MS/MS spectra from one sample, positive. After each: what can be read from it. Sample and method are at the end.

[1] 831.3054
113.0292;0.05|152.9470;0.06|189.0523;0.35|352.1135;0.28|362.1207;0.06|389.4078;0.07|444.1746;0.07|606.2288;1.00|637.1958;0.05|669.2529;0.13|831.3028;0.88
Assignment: Neutral losses: C6H10O5 to 669.2529. Ion C39H52NaO18+, likely [M+Na]+ of C39H52O18; structure open. A better scan would help confirm this. Elutes at 4.7 min.

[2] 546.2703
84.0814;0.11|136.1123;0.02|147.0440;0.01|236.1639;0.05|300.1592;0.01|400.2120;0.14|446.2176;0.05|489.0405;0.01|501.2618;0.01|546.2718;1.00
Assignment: Neutral losses: C6H10O4 to 400.2120. Best ion formula, uncertain: C29H40NO9+. Elutes at 4.7 min.

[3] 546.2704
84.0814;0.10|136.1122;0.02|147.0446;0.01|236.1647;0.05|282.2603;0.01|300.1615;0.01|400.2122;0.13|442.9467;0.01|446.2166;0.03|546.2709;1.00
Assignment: Neutral losses: C6H10O4 to 400.2122. Best ion formula, uncertain: C29H40NO9+. Elutes at 4.7 min.

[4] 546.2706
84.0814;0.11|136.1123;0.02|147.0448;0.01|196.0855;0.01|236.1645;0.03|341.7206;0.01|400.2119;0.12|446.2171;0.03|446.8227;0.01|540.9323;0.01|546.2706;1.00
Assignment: Neutral losses: C6H10O4 to 400.2119. Best ion formula, uncertain: C29H40NO9+. Elutes at 4.8 min.

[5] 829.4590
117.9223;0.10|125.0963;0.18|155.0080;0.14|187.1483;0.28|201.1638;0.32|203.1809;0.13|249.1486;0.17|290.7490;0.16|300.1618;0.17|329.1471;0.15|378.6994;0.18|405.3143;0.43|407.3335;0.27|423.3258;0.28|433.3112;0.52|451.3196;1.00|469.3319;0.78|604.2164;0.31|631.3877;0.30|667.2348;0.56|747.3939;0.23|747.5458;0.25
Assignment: Ion C42H69O16+, likely [M+H]+ of C42H68O16; structure open. Elutes at 4.8 min.
Chance of each structure for C42H68O16 [M+H]+: 16% CC1(C)CCC2(C(=O)OC3OC(CO)C(O)C(O)C3O)CCC3(C)C(=CCC4C5(C)CC(O)C(OC6OC(CO)C(O)C(O)C6O)C(C)(CO)C5CCC43C)C2C1O; 7% CC1CCC2(C(=O)OC3OC(CO)C(O)C(O)C3O)CCC3(C)C(=CCC4C5(C)CC(O)C(OC6OC(CO)C(O)C(O)C6O)C(C)(CO)C5CCC43C)C2C1(C)O; 77% something else

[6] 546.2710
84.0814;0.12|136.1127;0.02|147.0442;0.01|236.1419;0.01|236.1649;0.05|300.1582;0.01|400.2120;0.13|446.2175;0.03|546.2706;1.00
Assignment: Neutral losses: C6H10O4 to 400.2120. Best ion formula, uncertain: C29H40NO9+. Elutes at 4.8 min.

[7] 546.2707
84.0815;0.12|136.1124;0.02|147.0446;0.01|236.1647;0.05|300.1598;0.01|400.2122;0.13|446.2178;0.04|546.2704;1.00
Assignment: Neutral losses: C6H10O4 to 400.2122. Best ion formula, uncertain: C29H40NO9+. Elutes at 4.8 min.

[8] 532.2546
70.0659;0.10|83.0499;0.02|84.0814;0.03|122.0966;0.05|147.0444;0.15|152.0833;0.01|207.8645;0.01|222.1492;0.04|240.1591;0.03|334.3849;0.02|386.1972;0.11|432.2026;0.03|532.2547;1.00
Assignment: Neutral losses: C6H10O4 to 386.1972. [M+H]+ of C28H37NO9; a weak lead is CC=C(C)C(=O)OC1CN2CCCC2C1COC(=O)C=Cc1ccc(OC2OC(C)C(O)C(O)C2O)cc1 or something close to it. Elutes at 4.9 min.
Chance of each structure for C28H37NO9 [M+H]+: 55% CC=C(C)C(=O)OC1CN2CCCC2C1COC(=O)C=Cc1ccc(OC2OC(C)C(O)C(O)C2O)cc1; 45% something else

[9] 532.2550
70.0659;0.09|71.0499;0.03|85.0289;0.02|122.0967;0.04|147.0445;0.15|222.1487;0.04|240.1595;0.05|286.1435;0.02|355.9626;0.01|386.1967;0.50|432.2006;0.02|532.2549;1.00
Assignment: Neutral losses: C6H10O4 to 386.1967. [M+H]+ of C28H37NO9; a weak lead is CC=C(C)C(=O)OC1CN2CCCC2C1COC(=O)C=Cc1ccc(OC2OC(C)C(O)C(O)C2O)cc1 or something close to it. Elutes at 4.9 min.
Chance of each structure for C28H37NO9 [M+H]+: 55% CC=C(C)C(=O)OC1CN2CCCC2C1COC(=O)C=Cc1ccc(OC2OC(C)C(O)C(O)C2O)cc1; 45% something else

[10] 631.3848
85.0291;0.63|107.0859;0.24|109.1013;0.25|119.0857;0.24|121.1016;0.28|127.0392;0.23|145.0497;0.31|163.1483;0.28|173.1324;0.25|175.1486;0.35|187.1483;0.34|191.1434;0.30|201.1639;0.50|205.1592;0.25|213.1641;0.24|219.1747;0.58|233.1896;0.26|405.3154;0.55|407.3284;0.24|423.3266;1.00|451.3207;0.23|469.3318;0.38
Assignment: Neutral losses: C6H10O5 to 469.3318, C6H12O6 to 451.3207. Ion C36H55O9+, likely [M+H]+ of C36H54O9; structure open. Elutes at 5.0 min.

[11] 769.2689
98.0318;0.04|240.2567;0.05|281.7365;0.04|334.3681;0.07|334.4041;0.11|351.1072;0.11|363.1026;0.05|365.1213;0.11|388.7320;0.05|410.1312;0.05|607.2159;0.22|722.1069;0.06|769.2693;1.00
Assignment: Neutral losses: C6H10O5 to 607.2159. Ion C37H46NaO16+, likely [M+Na]+ of C37H46O16; structure open. A better scan would help confirm this. Elutes at 5.0 min.

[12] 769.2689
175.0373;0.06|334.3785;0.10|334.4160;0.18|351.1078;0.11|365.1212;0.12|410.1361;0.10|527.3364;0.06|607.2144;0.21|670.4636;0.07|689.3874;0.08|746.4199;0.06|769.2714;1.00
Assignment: Neutral losses: C6H10O5 to 607.2144. [M+Na]+ of C37H46O16; a weak lead is COc1cc(C2OC(c3cc(OC)c(OC(CO)C(O)c4ccc(OC5OC(CO)C(O)C(O)C5O)c(OC)c4)c(OC)c3)C3COCC23)ccc1O or something close to it. A better scan would help confirm this. Elutes at 5.0 min.

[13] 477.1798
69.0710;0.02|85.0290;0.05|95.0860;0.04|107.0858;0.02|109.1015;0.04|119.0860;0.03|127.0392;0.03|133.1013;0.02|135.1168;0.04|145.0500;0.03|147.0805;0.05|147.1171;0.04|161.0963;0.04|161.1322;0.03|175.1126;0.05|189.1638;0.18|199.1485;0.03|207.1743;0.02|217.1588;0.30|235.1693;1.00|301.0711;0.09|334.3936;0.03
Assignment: Ion C21H33O10S+, likely [M+H]+ of C21H32O10S; structure open. Elutes at 5.0 min.

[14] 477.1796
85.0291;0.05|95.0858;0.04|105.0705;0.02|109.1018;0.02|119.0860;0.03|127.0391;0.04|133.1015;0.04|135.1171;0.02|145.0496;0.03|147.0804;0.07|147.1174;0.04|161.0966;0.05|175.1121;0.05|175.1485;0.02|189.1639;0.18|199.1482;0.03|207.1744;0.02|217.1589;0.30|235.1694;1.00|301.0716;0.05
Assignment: Ion C21H33O10S+, likely [M+H]+ of C21H32O10S; structure open. Elutes at 5.0 min.

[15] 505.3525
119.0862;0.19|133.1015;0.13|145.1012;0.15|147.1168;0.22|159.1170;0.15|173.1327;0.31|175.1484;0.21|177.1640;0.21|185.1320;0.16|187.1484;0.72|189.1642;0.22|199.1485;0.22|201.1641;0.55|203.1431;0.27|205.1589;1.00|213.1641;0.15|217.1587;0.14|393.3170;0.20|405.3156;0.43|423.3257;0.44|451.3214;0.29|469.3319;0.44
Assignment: Neutral losses: 2 H2O to 469.3319, 3 H2O to 451.3214. [M+H]+ of C30H48O6; a weak lead is Arjungenin, CC1(C)CCC2(C(=O)O)CCC3(C)C(=CCC4C5(C)CC(O)C(O)C(C)(CO)C5CCC43C)C2C1O or something close to it. Elutes at 5.0 min.
Chance of each structure for C30H48O6 [M+H]+: 15% Myrianthic acid, CC1CCC2(C(=O)O)CCC3(C)C(=CCC4C5(C)CC(O)C(O)C(C)(CO)C5CCC43C)C2C1(C)O; 10% Arjungenin, CC1(C)CCC2(C(=O)O)CCC3(C)C(=CCC4C5(C)CC(O)C(O)C(C)(CO)C5CCC43C)C2C1O; 4% 1,2,3,19-Tetrahydroxyurs-12-en-28-oic acid, CC1CCC2(C(=O)O)CCC3(C)C(=CCC4C5(C)C(O)C(O)C(O)C(C)(C)C5CCC43C)C2C1(C)O; 71% something else

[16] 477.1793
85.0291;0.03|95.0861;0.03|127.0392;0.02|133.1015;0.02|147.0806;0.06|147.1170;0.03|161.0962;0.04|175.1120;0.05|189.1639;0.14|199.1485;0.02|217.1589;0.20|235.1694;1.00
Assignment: Best ion formula, uncertain: C21H33O10S+. Elutes at 5.1 min.

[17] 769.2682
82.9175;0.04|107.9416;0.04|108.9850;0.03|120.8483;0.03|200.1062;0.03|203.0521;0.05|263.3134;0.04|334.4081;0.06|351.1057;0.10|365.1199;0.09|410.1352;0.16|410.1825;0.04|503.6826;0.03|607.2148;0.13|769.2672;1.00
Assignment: Neutral losses: C6H10O5 to 607.2148. Ion C37H46NaO16+, likely [M+Na]+ of C37H46O16; structure open. A better scan would help confirm this. Elutes at 5.1 min.

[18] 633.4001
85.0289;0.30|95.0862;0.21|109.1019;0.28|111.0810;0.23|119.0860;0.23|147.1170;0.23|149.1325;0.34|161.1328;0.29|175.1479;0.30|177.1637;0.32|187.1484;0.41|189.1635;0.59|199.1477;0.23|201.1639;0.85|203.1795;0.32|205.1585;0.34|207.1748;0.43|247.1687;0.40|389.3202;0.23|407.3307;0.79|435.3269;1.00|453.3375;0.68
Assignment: Neutral losses: C6H12O6 to 453.3375. Ion C36H57O9+, likely [M+H]+ of C36H56O9; structure open. Elutes at 5.1 min.

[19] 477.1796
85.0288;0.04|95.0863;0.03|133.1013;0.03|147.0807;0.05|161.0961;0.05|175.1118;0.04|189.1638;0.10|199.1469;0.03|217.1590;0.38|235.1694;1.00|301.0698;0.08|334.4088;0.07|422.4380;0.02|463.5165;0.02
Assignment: Ion C21H33O10S+, likely [M+H]+ of C21H32O10S; structure open. Elutes at 5.2 min.

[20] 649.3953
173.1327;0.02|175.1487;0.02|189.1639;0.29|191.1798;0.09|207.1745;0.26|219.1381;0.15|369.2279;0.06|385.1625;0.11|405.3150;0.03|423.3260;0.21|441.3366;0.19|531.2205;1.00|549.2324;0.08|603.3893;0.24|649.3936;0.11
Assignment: Neutral losses: CH2O2 to 603.3893. Ion C36H57O10+, likely [M+H]+ of C36H56O10; structure open. Elutes at 5.2 min.

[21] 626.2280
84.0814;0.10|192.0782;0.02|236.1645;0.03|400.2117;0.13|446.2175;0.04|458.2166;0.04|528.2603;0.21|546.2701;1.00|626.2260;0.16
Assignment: Neutral losses: SO3 to 546.2701. Low-mass fragments fit 84.0814 C5H10N+. Ranked ion formulas (unconfirmed): C29H42NO10P2+ (89% of fragment height). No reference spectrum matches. Elutes at 5.2 min.

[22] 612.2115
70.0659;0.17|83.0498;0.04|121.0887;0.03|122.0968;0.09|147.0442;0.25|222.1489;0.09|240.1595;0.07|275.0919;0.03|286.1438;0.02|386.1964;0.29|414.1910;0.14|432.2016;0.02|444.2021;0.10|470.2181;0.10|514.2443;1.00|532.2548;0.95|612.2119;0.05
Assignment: Neutral losses: SO3 to 532.2548. Low-mass fragments fit 122.0968 C8H12N+, 70.0659 C4H8N+. No confident formula. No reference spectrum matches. Elutes at 5.3 min.

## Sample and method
Organism or sample type: Petasites hybridus
MS platform: Orbitrap Fusion
Material: stem
Setting: botanical garden, adult live plants
Study: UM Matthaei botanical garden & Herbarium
Keywords: Plant peptides
